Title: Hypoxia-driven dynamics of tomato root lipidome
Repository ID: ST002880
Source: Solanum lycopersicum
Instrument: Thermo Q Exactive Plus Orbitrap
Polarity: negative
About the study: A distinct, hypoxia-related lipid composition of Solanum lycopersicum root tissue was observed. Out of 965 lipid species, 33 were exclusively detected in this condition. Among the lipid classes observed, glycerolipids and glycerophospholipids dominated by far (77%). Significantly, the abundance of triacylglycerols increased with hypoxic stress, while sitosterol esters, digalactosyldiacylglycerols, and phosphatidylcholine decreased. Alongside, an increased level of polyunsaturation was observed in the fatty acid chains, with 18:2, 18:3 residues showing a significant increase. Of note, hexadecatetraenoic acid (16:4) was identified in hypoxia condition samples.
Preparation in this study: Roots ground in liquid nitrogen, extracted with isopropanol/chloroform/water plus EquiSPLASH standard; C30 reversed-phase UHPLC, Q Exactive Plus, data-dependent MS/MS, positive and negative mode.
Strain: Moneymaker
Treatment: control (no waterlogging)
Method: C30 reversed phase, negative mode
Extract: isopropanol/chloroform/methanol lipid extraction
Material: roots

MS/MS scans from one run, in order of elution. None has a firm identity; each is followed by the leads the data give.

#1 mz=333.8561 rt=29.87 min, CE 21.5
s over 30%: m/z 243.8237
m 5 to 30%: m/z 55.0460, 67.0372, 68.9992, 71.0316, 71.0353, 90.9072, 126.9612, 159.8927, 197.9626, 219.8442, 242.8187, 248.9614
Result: Likely inorganic or metal-containing ion. This scan alone may not settle the call. Confidence 0.78.

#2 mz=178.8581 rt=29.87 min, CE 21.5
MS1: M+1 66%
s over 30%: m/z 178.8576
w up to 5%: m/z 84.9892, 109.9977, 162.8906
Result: Likely inorganic or metal-containing ion. This scan alone may not settle the call. Confidence 0.78.

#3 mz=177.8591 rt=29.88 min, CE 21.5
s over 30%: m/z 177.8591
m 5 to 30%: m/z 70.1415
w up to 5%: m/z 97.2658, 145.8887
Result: Likely inorganic or metal-containing ion. This scan alone may not settle the call. Confidence 0.78.

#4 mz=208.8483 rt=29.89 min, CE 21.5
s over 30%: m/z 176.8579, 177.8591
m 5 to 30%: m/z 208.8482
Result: Likely inorganic or metal-containing ion. Confidence 0.80.

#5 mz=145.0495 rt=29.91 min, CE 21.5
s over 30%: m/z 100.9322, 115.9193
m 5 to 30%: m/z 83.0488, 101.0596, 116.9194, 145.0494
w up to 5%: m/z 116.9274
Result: Likely inorganic or metal-containing ion. Confidence 0.80. The spectrum may be mixed.

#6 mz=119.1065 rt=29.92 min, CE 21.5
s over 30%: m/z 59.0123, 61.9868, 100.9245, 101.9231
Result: Likely inorganic or metal-containing ion. This scan alone may not settle the call. Confidence 0.78. The spectrum may be mixed.

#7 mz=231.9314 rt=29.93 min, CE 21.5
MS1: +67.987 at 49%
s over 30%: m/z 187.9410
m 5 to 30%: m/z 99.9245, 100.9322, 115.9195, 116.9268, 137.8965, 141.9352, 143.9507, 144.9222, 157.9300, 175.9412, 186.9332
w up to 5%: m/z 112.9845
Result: Likely inorganic or metal-containing ion. Confidence 0.80.

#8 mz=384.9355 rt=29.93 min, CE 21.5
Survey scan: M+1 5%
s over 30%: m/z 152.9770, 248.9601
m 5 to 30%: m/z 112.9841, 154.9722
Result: Likely inorganic or metal-containing ion. Confidence 0.80.
